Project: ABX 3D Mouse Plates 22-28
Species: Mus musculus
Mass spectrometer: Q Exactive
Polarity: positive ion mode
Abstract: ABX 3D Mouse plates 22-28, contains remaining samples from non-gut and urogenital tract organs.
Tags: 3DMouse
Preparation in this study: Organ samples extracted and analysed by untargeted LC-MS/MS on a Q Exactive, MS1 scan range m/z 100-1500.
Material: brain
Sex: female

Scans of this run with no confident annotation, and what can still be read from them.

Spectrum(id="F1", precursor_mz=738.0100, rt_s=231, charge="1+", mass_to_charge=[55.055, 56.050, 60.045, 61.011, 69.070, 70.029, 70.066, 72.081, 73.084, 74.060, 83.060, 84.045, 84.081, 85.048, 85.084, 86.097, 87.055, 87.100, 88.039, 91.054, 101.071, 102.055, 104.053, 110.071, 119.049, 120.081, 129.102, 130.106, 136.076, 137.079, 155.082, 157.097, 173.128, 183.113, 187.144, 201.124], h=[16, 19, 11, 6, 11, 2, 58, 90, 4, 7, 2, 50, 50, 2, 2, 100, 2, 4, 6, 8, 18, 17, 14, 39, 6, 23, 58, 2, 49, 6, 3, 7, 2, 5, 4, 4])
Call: Small ions: 157.097 C7H13N2O2+, 136.076 C8H10NO+, 129.102 C6H13N2O+, 120.081 C8H10N+, 110.071 C5H8N3+, 102.055 C4H8NO2+, 101.071 C4H9N2O+, 91.054 C7H7+, 88.039 C3H6NO2+, 86.097 C5H12N+, 84.081 C5H10N+, 84.045 C4H6NO+, 74.060 C3H8NO+, 72.081 C4H10N+, 70.066 C4H8N+, 69.070 C5H9+, 60.045 C2H6NO+, 56.050 C3H6N+, 55.055 C4H7+. Possible markers: 136.076 (tyrosine immonium), 120.081 (phenylalanine immonium), 110.071 (histidine immonium). No confident formula. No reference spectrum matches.

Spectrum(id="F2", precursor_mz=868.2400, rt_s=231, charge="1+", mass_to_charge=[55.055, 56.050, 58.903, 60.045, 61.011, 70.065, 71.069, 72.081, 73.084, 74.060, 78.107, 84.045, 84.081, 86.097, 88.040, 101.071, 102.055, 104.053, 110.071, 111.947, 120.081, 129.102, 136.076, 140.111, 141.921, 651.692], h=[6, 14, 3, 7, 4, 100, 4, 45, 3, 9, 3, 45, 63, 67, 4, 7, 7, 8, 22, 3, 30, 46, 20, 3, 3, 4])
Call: Small ions: 136.076 C8H10NO+, 129.102 C6H13N2O+, 120.081 C8H10N+, 110.071 C5H8N3+, 102.055 C4H8NO2+, 101.071 C4H9N2O+, 86.097 C5H12N+, 84.081 C5H10N+, 84.045 C4H6NO+, 74.060 C3H8NO+, 72.081 C4H10N+, 70.065 C4H8N+, 60.045 C2H6NO+, 56.050 C3H6N+, 55.055 C4H7+. Possible markers: 136.076 (tyrosine immonium), 120.081 (phenylalanine immonium), 110.071 (histidine immonium). No confident formula. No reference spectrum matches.

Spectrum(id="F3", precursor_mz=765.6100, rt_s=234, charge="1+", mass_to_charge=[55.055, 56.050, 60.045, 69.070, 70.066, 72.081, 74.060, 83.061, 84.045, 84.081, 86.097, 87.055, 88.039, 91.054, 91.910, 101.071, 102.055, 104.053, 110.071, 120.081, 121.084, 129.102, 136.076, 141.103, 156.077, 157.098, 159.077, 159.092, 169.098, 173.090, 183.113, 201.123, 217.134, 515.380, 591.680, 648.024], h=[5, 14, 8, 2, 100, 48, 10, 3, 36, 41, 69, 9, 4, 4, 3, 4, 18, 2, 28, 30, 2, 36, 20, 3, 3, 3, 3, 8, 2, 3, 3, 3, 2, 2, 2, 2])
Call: Small ions: 159.092 C10H11N2+, 136.076 C8H10NO+, 129.102 C6H13N2O+, 120.081 C8H10N+, 110.071 C5H8N3+, 102.055 C4H8NO2+, 87.055 C3H7N2O+, 86.097 C5H12N+, 84.081 C5H10N+, 84.045 C4H6NO+, 74.060 C3H8NO+, 72.081 C4H10N+, 70.066 C4H8N+, 60.045 C2H6NO+, 56.050 C3H6N+. Possible markers: 136.076 (tyrosine immonium), 120.081 (phenylalanine immonium), 110.071 (histidine immonium). No confident formula. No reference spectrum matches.

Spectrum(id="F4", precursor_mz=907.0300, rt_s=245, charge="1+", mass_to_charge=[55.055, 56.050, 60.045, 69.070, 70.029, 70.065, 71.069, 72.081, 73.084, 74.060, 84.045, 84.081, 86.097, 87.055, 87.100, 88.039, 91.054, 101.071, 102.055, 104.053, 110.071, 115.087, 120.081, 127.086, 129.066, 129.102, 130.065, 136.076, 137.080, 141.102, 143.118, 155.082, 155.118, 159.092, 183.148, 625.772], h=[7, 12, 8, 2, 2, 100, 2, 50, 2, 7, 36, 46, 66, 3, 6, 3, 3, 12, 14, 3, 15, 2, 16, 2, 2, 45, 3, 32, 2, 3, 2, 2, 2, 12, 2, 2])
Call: Small ions: 159.092 C10H11N2+, 136.076 C8H10NO+, 129.102 C6H13N2O+, 120.081 C8H10N+, 110.071 C5H8N3+, 102.055 C4H8NO2+, 101.071 C4H9N2O+, 86.097 C5H12N+, 84.081 C5H10N+, 84.045 C4H6NO+, 74.060 C3H8NO+, 72.081 C4H10N+, 70.065 C4H8N+, 60.045 C2H6NO+, 56.050 C3H6N+, 55.055 C4H7+. Possible markers: 136.076 (tyrosine immonium), 120.081 (phenylalanine immonium), 110.071 (histidine immonium). No confident formula. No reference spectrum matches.

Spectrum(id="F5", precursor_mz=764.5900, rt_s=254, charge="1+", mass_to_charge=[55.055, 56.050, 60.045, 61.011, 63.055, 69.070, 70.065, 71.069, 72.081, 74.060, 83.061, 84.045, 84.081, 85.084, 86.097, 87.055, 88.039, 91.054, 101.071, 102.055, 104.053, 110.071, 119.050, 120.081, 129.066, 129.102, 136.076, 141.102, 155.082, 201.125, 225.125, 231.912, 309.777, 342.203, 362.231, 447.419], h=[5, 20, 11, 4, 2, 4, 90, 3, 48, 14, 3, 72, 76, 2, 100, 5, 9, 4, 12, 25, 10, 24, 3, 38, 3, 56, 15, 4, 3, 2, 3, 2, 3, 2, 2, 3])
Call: Small ions: 136.076 C8H10NO+, 129.102 C6H13N2O+, 120.081 C8H10N+, 110.071 C5H8N3+, 102.055 C4H8NO2+, 101.071 C4H9N2O+, 88.039 C3H6NO2+, 87.055 C3H7N2O+, 86.097 C5H12N+, 84.081 C5H10N+, 84.045 C4H6NO+, 74.060 C3H8NO+, 72.081 C4H10N+, 70.065 C4H8N+, 60.045 C2H6NO+, 56.050 C3H6N+, 55.055 C4H7+. Possible markers: 136.076 (tyrosine immonium), 120.081 (phenylalanine immonium), 110.071 (histidine immonium). No confident formula. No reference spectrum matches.

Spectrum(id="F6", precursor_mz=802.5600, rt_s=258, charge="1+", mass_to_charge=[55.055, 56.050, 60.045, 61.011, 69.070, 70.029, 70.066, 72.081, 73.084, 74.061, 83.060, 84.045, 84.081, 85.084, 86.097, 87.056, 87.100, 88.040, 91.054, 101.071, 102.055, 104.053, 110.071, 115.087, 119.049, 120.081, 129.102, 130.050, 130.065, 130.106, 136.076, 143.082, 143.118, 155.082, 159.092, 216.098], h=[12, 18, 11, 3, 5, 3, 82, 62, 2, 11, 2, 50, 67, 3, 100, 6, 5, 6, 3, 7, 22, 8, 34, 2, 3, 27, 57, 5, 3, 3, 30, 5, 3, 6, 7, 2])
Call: Small ions: 159.092 C10H11N2+, 155.082 C7H11N2O2+, 143.082 C6H11N2O2+, 136.076 C8H10NO+, 130.050 C5H8NO3+, 129.102 C6H13N2O+, 120.081 C8H10N+, 110.071 C5H8N3+, 102.055 C4H8NO2+, 101.071 C4H9N2O+, 88.040 C3H6NO2+, 87.056 C3H7N2O+, 86.097 C5H12N+, 84.081 C5H10N+, 84.045 C4H6NO+, 74.061 C3H8NO+, 72.081 C4H10N+, 70.066 C4H8N+, 69.070 C5H9+, 60.045 C2H6NO+, 56.050 C3H6N+, 55.055 C4H7+. Possible markers: 136.076 (tyrosine immonium), 120.081 (phenylalanine immonium), 110.071 (histidine immonium). No confident formula. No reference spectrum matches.

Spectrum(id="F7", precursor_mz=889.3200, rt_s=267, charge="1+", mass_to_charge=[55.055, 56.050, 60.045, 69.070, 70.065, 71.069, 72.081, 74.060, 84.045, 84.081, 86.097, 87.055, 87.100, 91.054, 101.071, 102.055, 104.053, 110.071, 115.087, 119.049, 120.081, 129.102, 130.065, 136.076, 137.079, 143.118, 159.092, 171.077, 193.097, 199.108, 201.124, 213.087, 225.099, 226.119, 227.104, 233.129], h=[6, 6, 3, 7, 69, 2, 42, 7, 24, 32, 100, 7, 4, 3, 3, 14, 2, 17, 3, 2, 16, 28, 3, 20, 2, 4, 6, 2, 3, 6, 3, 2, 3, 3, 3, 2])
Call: Small ions: 159.092 C10H11N2+, 136.076 C8H10NO+, 129.102 C6H13N2O+, 120.081 C8H10N+, 110.071 C5H8N3+, 102.055 C4H8NO2+, 87.055 C3H7N2O+, 86.097 C5H12N+, 84.081 C5H10N+, 84.045 C4H6NO+, 74.060 C3H8NO+, 72.081 C4H10N+, 70.065 C4H8N+, 69.070 C5H9+, 56.050 C3H6N+, 55.055 C4H7+. Possible markers: 136.076 (tyrosine immonium), 120.081 (phenylalanine immonium), 110.071 (histidine immonium). No confident formula. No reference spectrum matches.

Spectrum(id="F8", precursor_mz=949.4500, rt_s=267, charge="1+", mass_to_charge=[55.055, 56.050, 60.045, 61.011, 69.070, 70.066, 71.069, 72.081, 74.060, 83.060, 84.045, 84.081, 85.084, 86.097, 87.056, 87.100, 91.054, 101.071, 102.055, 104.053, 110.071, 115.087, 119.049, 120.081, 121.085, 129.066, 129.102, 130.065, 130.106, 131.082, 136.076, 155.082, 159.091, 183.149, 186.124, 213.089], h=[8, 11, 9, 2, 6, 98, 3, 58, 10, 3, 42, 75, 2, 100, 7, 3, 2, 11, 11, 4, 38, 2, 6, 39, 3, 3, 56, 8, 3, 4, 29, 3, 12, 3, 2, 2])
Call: Small ions: 159.091 C10H11N2+, 136.076 C8H10NO+, 130.065 C9H8N+, 129.102 C6H13N2O+, 120.081 C8H10N+, 110.071 C5H8N3+, 102.055 C4H8NO2+, 101.071 C4H9N2O+, 87.056 C3H7N2O+, 86.097 C5H12N+, 84.081 C5H10N+, 84.045 C4H6NO+, 74.060 C3H8NO+, 72.081 C4H10N+, 70.066 C4H8N+, 69.070 C5H9+, 60.045 C2H6NO+, 56.050 C3H6N+, 55.055 C4H7+. Possible markers: 136.076 (tyrosine immonium), 120.081 (phenylalanine immonium), 110.071 (histidine immonium). No confident formula. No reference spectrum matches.

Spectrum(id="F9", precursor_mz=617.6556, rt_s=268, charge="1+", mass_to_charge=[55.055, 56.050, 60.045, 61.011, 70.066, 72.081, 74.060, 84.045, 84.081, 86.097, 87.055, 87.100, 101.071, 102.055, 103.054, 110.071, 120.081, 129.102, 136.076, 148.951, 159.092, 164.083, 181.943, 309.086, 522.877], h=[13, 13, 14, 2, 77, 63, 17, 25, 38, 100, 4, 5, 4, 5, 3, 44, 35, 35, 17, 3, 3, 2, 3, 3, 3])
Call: Small ions: 136.076 C8H10NO+, 129.102 C6H13N2O+, 120.081 C8H10N+, 110.071 C5H8N3+, 102.055 C4H8NO2+, 86.097 C5H12N+, 84.081 C5H10N+, 84.045 C4H6NO+, 74.060 C3H8NO+, 72.081 C4H10N+, 70.066 C4H8N+, 60.045 C2H6NO+, 56.050 C3H6N+, 55.055 C4H7+. Possible markers: 136.076 (tyrosine immonium), 120.081 (phenylalanine immonium), 110.071 (histidine immonium). No confident formula. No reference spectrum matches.

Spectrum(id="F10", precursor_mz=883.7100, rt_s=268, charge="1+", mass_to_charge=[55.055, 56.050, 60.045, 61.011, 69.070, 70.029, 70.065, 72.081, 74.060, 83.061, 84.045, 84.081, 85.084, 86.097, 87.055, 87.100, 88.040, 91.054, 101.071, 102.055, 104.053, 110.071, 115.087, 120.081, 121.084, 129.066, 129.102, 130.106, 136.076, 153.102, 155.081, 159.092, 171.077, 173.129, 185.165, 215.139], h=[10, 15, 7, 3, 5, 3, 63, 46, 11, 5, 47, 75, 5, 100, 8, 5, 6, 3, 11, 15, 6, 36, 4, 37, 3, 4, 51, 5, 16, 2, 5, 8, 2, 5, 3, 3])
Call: Small ions: 159.092 C10H11N2+, 136.076 C8H10NO+, 129.102 C6H13N2O+, 120.081 C8H10N+, 110.071 C5H8N3+, 102.055 C4H8NO2+, 101.071 C4H9N2O+, 88.040 C3H6NO2+, 87.055 C3H7N2O+, 86.097 C5H12N+, 84.081 C5H10N+, 84.045 C4H6NO+, 74.060 C3H8NO+, 72.081 C4H10N+, 70.065 C4H8N+, 60.045 C2H6NO+, 56.050 C3H6N+, 55.055 C4H7+. Possible markers: 136.076 (tyrosine immonium), 120.081 (phenylalanine immonium), 110.071 (histidine immonium). No confident formula. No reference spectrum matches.

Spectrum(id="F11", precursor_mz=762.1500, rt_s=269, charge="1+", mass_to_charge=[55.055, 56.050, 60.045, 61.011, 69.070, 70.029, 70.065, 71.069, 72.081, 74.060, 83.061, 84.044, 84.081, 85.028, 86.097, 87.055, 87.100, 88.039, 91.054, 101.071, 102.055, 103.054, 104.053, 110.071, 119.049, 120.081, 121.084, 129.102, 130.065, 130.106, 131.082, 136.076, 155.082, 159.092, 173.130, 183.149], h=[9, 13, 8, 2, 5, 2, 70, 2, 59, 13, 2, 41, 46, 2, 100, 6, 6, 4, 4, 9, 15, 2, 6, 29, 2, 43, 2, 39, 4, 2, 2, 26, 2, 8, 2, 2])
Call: Small ions: 159.092 C10H11N2+, 136.076 C8H10NO+, 129.102 C6H13N2O+, 120.081 C8H10N+, 110.071 C5H8N3+, 102.055 C4H8NO2+, 101.071 C4H9N2O+, 87.055 C3H7N2O+, 86.097 C5H12N+, 84.081 C5H10N+, 84.044 C4H6NO+, 74.060 C3H8NO+, 72.081 C4H10N+, 70.065 C4H8N+, 69.070 C5H9+, 60.045 C2H6NO+, 56.050 C3H6N+, 55.055 C4H7+. Possible markers: 136.076 (tyrosine immonium), 120.081 (phenylalanine immonium), 110.071 (histidine immonium). No confident formula. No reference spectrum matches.

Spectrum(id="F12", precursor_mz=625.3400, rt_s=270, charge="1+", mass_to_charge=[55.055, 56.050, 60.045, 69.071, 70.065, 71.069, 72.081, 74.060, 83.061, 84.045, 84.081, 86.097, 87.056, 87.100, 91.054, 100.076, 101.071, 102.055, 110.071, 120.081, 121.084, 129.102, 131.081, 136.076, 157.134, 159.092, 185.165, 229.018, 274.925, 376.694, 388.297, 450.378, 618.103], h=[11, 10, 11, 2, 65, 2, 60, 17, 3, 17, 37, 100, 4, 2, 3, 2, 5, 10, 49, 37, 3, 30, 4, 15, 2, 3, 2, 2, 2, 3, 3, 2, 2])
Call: Small ions: 136.076 C8H10NO+, 129.102 C6H13N2O+, 120.081 C8H10N+, 110.071 C5H8N3+, 102.055 C4H8NO2+, 86.097 C5H12N+, 84.081 C5H10N+, 84.045 C4H6NO+, 74.060 C3H8NO+, 72.081 C4H10N+, 70.065 C4H8N+, 60.045 C2H6NO+, 56.050 C3H6N+, 55.055 C4H7+. Possible markers: 136.076 (tyrosine immonium), 120.081 (phenylalanine immonium), 110.071 (histidine immonium). No confident formula. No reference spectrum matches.

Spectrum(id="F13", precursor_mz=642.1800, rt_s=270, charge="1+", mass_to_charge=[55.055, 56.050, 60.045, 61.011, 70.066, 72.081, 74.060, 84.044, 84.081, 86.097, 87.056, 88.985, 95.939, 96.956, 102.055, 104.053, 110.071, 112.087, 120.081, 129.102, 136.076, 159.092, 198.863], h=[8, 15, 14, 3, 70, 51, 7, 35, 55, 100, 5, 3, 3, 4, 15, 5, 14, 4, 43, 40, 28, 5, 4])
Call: Small ions: 159.092 C10H11N2+, 136.076 C8H10NO+, 129.102 C6H13N2O+, 120.081 C8H10N+, 110.071 C5H8N3+, 102.055 C4H8NO2+, 87.056 C3H7N2O+, 86.097 C5H12N+, 84.081 C5H10N+, 84.044 C4H6NO+, 74.060 C3H8NO+, 72.081 C4H10N+, 70.066 C4H8N+, 60.045 C2H6NO+, 56.050 C3H6N+, 55.055 C4H7+. Possible markers: 136.076 (tyrosine immonium), 120.081 (phenylalanine immonium), 86.097 (leucine or isoleucine immonium). Tentative formulas, best first: C26H32N3O16+ 0.09. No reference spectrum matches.

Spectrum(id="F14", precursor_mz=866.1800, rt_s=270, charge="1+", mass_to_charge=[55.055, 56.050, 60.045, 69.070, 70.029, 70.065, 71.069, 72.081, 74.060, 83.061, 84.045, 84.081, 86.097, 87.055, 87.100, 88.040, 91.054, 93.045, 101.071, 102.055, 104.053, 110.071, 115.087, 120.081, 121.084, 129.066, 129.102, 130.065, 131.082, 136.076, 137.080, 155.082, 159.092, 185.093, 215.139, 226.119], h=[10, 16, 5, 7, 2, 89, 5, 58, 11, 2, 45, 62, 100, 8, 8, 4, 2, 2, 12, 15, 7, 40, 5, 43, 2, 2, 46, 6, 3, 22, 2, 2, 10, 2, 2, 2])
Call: Small ions: 159.092 C10H11N2+, 136.076 C8H10NO+, 130.065 C9H8N+, 129.102 C6H13N2O+, 120.081 C8H10N+, 110.071 C5H8N3+, 102.055 C4H8NO2+, 101.071 C4H9N2O+, 87.055 C3H7N2O+, 86.097 C5H12N+, 84.081 C5H10N+, 84.045 C4H6NO+, 74.060 C3H8NO+, 72.081 C4H10N+, 70.065 C4H8N+, 69.070 C5H9+, 60.045 C2H6NO+, 56.050 C3H6N+, 55.055 C4H7+. Possible markers: 136.076 (tyrosine immonium), 120.081 (phenylalanine immonium), 110.071 (histidine immonium). No confident formula. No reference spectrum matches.

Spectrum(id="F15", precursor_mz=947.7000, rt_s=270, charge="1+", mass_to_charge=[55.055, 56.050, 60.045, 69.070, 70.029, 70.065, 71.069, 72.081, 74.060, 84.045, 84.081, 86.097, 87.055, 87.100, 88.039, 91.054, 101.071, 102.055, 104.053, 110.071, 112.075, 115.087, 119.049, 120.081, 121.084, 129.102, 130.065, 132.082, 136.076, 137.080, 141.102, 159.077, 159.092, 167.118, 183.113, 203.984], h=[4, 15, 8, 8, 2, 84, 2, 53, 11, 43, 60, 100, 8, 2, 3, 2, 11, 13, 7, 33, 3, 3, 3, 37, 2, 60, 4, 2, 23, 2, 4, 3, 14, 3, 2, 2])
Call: Small ions: 159.092 C10H11N2+, 136.076 C8H10NO+, 129.102 C6H13N2O+, 120.081 C8H10N+, 110.071 C5H8N3+, 102.055 C4H8NO2+, 101.071 C4H9N2O+, 87.055 C3H7N2O+, 86.097 C5H12N+, 84.081 C5H10N+, 84.045 C4H6NO+, 74.060 C3H8NO+, 72.081 C4H10N+, 70.065 C4H8N+, 69.070 C5H9+, 60.045 C2H6NO+, 56.050 C3H6N+. Possible markers: 136.076 (tyrosine immonium), 120.081 (phenylalanine immonium), 110.071 (histidine immonium). No confident formula. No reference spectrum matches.
